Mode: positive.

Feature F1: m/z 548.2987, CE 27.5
60.0816 [7] <C3H10N+>;
71.0737 [3];
86.0970 [31] <C5H12N+>;
98.9846 [3];
104.1074 [4] <C5H14NO+>;
125.0000 [21] <C2H6O4P+>;
184.0733 [100] <C5H15NO4P+>;
548.2967 [8] <C26H47NO9P+ (precursor)>
Identity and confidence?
Tentative composition C26H47NO9P+. This spectrum alone may not be enough to confirm it.

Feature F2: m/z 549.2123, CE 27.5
65.0393 [20] <C5H5+>;
91.0547 [45] <C7H7+>;
93.0340 [13] <C6H5O+>;
95.0496 [12] <C6H7O+>;
95.0860 [16] <C7H11+>;
105.0704 [20] <C8H9+>;
107.0496 [18] <C7H7O+>;
110.0366 [18] <C6H6O2+•>;
111.0444 [24] <C6H7O2+>;
119.0494 [36] <C8H7O+>;
121.0650 [14] <C8H9O+>;
125.0599 [24] <C7H9O2+>;
137.0596 [17] <C8H9O2+>;
145.0646 [15] <C10H9O+>;
147.0438 [18] <C9H7O2+>;
149.0598 [21] <C9H9O2+>;
151.0753 [13] <C9H11O2+>;
153.0546 [100] <C8H9O3+>;
161.0596 [14] <C10H9O2+>;
163.0389 [19] <C9H7O3+>;
167.0704 [44] <C9H11O3+>;
174.0675 [23] <C11H10O2+•>;
175.0751 [14] <C11H11O2+>;
187.0751 [14] <C12H11O2+>;
209.0806 [25] <C11H13O4+>;
216.0780 [16] <C13H12O3+•>;
219.0805 [19] <C16H11O+>;
229.0864 [20] <C14H13O3+>;
247.0752 [12] <C17H11O2+>;
251.1064 [17] <C17H15O2+>;
264.0782 [21] <C17H12O3+•>;
279.1013 [19] <C18H15O3+>;
307.0964 [75] <C19H15O4+>;
308.1030 [14];
339.1223 [93];
340.1301 [34]
What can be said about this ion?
Tentative composition C31H33O9+.

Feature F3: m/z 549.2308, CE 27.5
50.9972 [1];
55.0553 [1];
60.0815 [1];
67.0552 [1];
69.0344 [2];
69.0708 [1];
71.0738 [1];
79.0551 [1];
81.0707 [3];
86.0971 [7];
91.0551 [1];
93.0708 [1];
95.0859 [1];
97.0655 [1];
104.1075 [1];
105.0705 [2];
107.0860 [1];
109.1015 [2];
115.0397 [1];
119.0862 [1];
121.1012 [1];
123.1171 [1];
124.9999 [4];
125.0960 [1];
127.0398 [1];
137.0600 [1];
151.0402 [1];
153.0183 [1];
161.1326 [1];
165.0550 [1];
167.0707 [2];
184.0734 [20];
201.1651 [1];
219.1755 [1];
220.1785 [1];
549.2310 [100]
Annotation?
By mass alone: 167.0707 C9H11O3+, 161.1326 C12H17+, 119.0862 C9H11+, 115.0397 C5H7O3+, 109.1015 C8H13+, 107.0860 C8H11+, 105.0705 C8H9+, 104.1075 C5H14NO+, 95.0859 C7H11+.

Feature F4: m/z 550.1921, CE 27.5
69.0343 [8] <C4H5O+>;
81.0705 [7] <C6H9+>;
85.0290 [8] <C4H5O2+>;
93.0703 [6] <C7H9+>;
95.0860 [6] <C7H11+>;
97.0288 [10] <C5H5O2+>;
105.0701 [6] <C8H9+>;
107.0496 [5] <C7H7O+>;
107.0860 [5] <C8H11+>;
109.0287 [6] <C6H5O2+>;
109.1017 [5] <C8H13+>;
115.0393 [8] <C5H7O3+>;
119.0858 [6] <C9H11+>;
130.0652 [15] <C9H8N+>;
133.0496 [7] <C5H9O4+>;
147.1168 [6] <C11H15+>;
196.0754 [5] <C13H10NO+>;
203.1793 [16] <C15H23+>;
208.0755 [11] <C14H10NO+>;
226.0861 [33] <C14H12NO2+>;
228.0655 [8] <C13H10NO3+>;
236.0705 [21] <C15H10NO2+>;
254.0811 [9] <C15H12NO3+>;
254.1171 [5] <C16H16NO2+>;
262.0502 [12];
264.0653 [17] <C16H10NO3+>;
278.1176 [6] <C18H16NO2+>;
282.0764 [25] <C16H12NO4+>;
300.0870 [40] <C16H14NO5+>;
306.1120 [5];
318.0969 [16] <C16H16NO6+>;
324.1228 [5] <C19H18NO4+>;
334.1069 [6];
352.1178 [31] <C20H18NO5+>;
370.1285 [52] <C20H20NO6+>;
388.1389 [100] <C20H22NO7+>
Identity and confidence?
Ion C26H32NO12+, likely [M+H]+ of C26H31NO12; structure open.

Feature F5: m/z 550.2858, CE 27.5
85.0291 [3];
91.0548 [8] <C7H7+>;
105.0703 [9] <C8H9+>;
117.0702 [3];
119.0858 [13] <C9H11+>;
129.0700 [6] <C10H9+>;
131.0856 [23] <C10H11+>;
133.1012 [7] <C10H13+>;
143.0856 [15] <C11H11+>;
144.0935 [5];
145.1012 [14] <C11H13+>;
158.1091 [17] <C12H14+•>;
173.1325 [100] <C13H17+>;
175.1481 [12] <C13H19+>;
191.1430 [20] <C13H19O+>
Identity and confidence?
Ion C25H44NO12+, likely [M+NH4]+ of C25H40O12; structure open.

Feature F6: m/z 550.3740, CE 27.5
55.0188 [5] <C3H3O+>;
55.0551 [19] <C4H7+>;
67.0551 [19] <C5H7+>;
69.0708 [9] <C5H9+>;
69.8936 [5];
79.0549 [19] <C6H7+>;
81.0342 [6] <C5H5O+>;
81.0706 [21] <C6H9+>;
83.0498 [5] <C5H7O+>;
83.0862 [19] <C6H11+>;
91.0548 [24] <C7H7+>;
93.0705 [21] <C7H9+>;
95.0497 [21] <C6H7O+>;
95.0860 [17] <C7H11+>;
105.0703 [21] <C8H9+>;
107.0495 [8] <C7H7O+>;
107.0859 [15] <C8H11+>;
109.1015 [8] <C8H13+>;
117.0703 [9] <C9H9+>;
119.0859 [17] <C9H11+>;
121.0651 [5] <C8H9O+>;
121.1016 [10] <C9H13+>;
131.0857 [12] <C10H11+>;
133.1011 [21] <C10H13+>;
135.1169 [7] <C10H15+>;
145.1011 [18] <C11H13+>;
147.1170 [11] <C11H15+>;
149.0962 [19] <C10H13O+>;
159.1170 [9] <C12H15+>;
163.1118 [27] <C11H15O+>;
184.0724 [7];
223.1330 [21] <C13H19O3+>;
239.1806 [10] <C18H23+>;
257.1898 [14] <C18H25O+>;
275.2006 [100] <C18H27O2+>;
293.2110 [43] <C18H29O3+>
Which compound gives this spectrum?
Tentative composition C31H52NO7+.

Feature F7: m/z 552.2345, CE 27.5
96.0813 [3];
110.0967 [5] <C7H12N+>;
120.0811 [4];
138.0915 [7] <C8H12NO+>;
166.0863 [7] <C9H12NO2+>;
237.1025 [6] <C15H13N2O+>;
249.1036 [5] <C16H13N2O+>;
251.0811 [3];
251.1181 [5] <C16H15N2O+>;
253.0971 [4];
265.0973 [9] <C16H13N2O2+>;
267.1128 [4] <C16H15N2O2+>;
279.1132 [7] <C17H15N2O2+>;
283.1075 [7] <C16H15N2O3+>;
289.0954 [5];
293.1290 [4] <C18H17N2O2+>;
294.0997 [5];
311.1025 [4] <C17H15N2O4+>;
326.1255 [4];
327.1333 [6];
335.1022 [8];
339.1340 [42] <C19H19N2O4+>;
354.1208 [3];
355.1287 [12] <C19H19N2O5+>;
367.1288 [28] <C20H19N2O5+>;
488.1821 [13] <C27H26N3O6+>;
492.2140 [4] <C27H30N3O6+>;
520.2078 [100] <C28H30N3O7+>;
521.2086 [4];
552.2338 [10] <C29H34N3O8+ (precursor)>
What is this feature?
Ion C29H34N3O8+, likely [M+H]+ of C29H33N3O8; structure open. Likely class: Tetrapyrroles and derivatives.

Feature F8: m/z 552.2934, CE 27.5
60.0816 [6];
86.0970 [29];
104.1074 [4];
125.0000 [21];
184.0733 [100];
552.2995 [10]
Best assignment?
Ranked ion formulas (unconfirmed): C25H47NO10P+, score 0.55; C30H43NNaO7+, score 0.40. Top candidate: [M+H]+ of C25H46NO10P. If C25H47NO10P+: peaks explained: 184.0733 C5H15NO4P+, 125.0000 C2H6O4P+, 86.0970 C5H12N+, 60.0816 C3H10N+.

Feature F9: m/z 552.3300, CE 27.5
60.0816 [7] <C3H10N+>;
71.0737 [3];
86.0970 [30] <C5H12N+>;
104.1074 [6] <C5H14NO+>;
125.0000 [21] <C2H6O4P+>;
184.0734 [100] <C5H15NO4P+>;
552.3290 [5] <C26H51NO9P+ (precursor)>
Annotation?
Tentatively the lipid LPC 18:2;O2 (C26H50NO9P, [M+H]+).

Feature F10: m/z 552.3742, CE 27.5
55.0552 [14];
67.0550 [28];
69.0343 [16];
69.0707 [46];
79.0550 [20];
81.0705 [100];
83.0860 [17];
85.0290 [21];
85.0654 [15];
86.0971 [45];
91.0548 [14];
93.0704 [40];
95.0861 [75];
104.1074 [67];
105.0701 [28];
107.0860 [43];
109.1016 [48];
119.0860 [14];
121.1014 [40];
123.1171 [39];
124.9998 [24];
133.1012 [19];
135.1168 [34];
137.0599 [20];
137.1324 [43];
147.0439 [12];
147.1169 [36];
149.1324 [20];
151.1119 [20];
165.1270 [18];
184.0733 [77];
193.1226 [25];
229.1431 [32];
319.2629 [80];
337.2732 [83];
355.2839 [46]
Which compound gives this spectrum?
By mass alone: 151.1119 C10H15O+, 149.1324 C11H17+, 147.1169 C11H15+, 137.1324 C10H17+, 137.0599 C8H9O2+, 135.1168 C10H15+, 133.1012 C10H13+, 123.1171 C9H15+, 121.1014 C9H13+, 119.0860 C9H11+, 109.1016 C8H13+, 107.0860 C8H11+, 105.0701 C8H9+, 104.1074 C5H14NO+, 95.0861 C7H11+, 93.0704 C7H9+, 91.0548 C7H7+, 86.0971 C5H12N+, 85.0654 C5H9O+, 85.0290 C4H5O2+, 83.0860 C6H11+. Commonly read as 104.1074 (choline), though other structures fit.

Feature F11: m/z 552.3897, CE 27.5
55.0187 [5] <C3H3O+>;
55.0551 [17] <C4H7+>;
67.0551 [12] <C5H7+>;
69.0705 [4] <C5H9+>;
79.0551 [18] <C6H7+>;
81.0707 [14] <C6H9+>;
83.0861 [10] <C6H11+>;
91.0548 [14] <C7H7+>;
93.0703 [20] <C7H9+>;
95.0497 [32] <C6H7O+>;
95.0860 [9] <C7H11+>;
97.1015 [11] <C7H13+>;
105.0704 [13] <C8H9+>;
107.0495 [5] <C7H7O+>;
107.0858 [8] <C8H11+>;
109.1018 [4] <C8H13+>;
111.0809 [7] <C7H11O+>;
117.0701 [5] <C9H9+>;
119.0857 [7] <C9H11+>;
121.1014 [6] <C9H13+>;
125.0962 [9] <C8H13O+>;
129.0701 [6] <C10H9+>;
131.0855 [6] <C10H11+>;
133.1012 [6] <C10H13+>;
145.1010 [7] <C11H13+>;
147.1165 [11] <C11H15+>;
149.0961 [5] <C10H13O+>;
153.0909 [9] <C9H13O2+>;
163.1115 [10] <C11H15O+>;
171.1170 [8] <C13H15+>;
189.1117 [9] <C9H17O4+>;
189.1273 [6] <C13H17O+>;
207.1381 [14] <C13H19O2+>;
223.1328 [9] <C13H19O3+>;
275.2012 [17] <C18H27O2+>;
293.2108 [100] <C18H29O3+>
Best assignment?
Ion C31H54NO7+, likely [M+NH4]+ of C31H50O7; structure open.

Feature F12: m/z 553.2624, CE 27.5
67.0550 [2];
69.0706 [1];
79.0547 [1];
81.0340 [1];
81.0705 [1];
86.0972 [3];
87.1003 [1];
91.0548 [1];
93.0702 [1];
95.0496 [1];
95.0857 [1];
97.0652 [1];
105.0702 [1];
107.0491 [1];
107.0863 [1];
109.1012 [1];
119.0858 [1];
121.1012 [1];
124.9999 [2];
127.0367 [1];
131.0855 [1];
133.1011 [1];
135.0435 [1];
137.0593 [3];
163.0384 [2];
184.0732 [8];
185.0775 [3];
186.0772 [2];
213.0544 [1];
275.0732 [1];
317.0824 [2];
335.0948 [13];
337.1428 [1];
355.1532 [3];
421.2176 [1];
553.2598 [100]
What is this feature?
By mass alone: 133.1011 C10H13+, 131.0855 C10H11+, 121.1012 C9H13+, 109.1012 C8H13+, 107.0491 C7H7O+, 105.0702 C8H9+, 95.0857 C7H11+, 93.0702 C7H9+, 91.0548 C7H7+, 81.0705 C6H9+, 81.0340 C5H5O+, 79.0547 C6H7+.

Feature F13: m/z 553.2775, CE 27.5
55.0551 [1] <C4H7+>;
67.0550 [2] <C5H7+>;
69.0708 [1] <C5H9+>;
76.9748 [1];
81.0707 [3] <C6H9+>;
93.0703 [2] <C7H9+>;
95.0863 [2] <C7H11+>;
107.0858 [2] <C8H11+>;
109.1015 [1] <C8H13+>;
135.9660 [1];
163.1126 [1] <C11H15O+>;
227.0695 [1];
291.1948 [3];
292.2003 [3];
317.1767 [1];
373.2559 [1];
553.2773 [100] <C30H42NaO8+ (precursor)>
What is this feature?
Ion C30H42NaO8+, likely [M+Na]+ of C30H42O8; structure open.

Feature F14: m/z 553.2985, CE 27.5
83.0110 [1] <C2H4NaO2+>;
84.0190 [1];
156.0397 [1];
184.0349 [1];
184.0728 [1] <C9H12O4+•>;
185.0421 [1] <C6H10NaO5+>;
201.0363 [1];
203.0524 [2] <C6H12NaO6+>;
259.0786 [2] <C9H16NaO7+>;
275.0757 [1];
331.1010 [3] <C12H20NaO9+>;
345.1161 [1] <C13H22NaO9+>;
359.1314 [1] <C14H24NaO9+>;
391.2460 [1] <C21H36NaO5+>;
401.1795 [1] <C17H30NaO9+>;
415.1950 [1] <C18H32NaO9+>;
455.2257 [1] <C21H36NaO9+>;
483.2228 [2];
553.2983 [100] <C27H46NaO10+ (precursor)>
What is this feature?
Tentatively the lipid MGMG 18:3;O (C27H46O10, [M+Na]+).

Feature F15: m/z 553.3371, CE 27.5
69.0342 [7] <C4H5O+>;
69.0707 [6] <C5H9+>;
81.0706 [6] <C6H9+>;
85.0291 [22] <C4H5O2+>;
91.0549 [5] <C7H7+>;
93.0704 [7] <C7H9+>;
95.0861 [10] <C7H11+>;
97.0290 [6] <C5H5O2+>;
105.0703 [8] <C8H9+>;
107.0858 [13] <C8H11+>;
109.1014 [6] <C8H13+>;
119.0861 [11] <C9H11+>;
121.1013 [9] <C9H13+>;
133.1013 [15] <C10H13+>;
137.0598 [5] <C8H9O2+>;
138.0916 [5];
145.0502 [6] <C6H9O4+>;
145.1013 [15] <C11H13+>;
159.1170 [8] <C12H15+>;
163.0389 [22] <C9H7O3+>;
187.1485 [16] <C14H19+>;
199.1478 [6] <C15H19+>;
215.1428 [32] <C15H19O+>;
217.1590 [7] <C15H21O+>;
233.1536 [29] <C15H21O2+>;
251.1634 [7];
337.2527 [11];
339.1341 [14];
340.1370 [25];
355.2630 [26] <C24H35O2+>;
367.1285 [8];
368.1318 [17];
373.2737 [90] <C24H37O3+>;
391.2841 [88] <C24H39O4+>;
489.1838 [10];
521.2111 [100]
Annotation?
Ion C30H49O9+, likely [M+H]+ of C30H48O9; structure open.
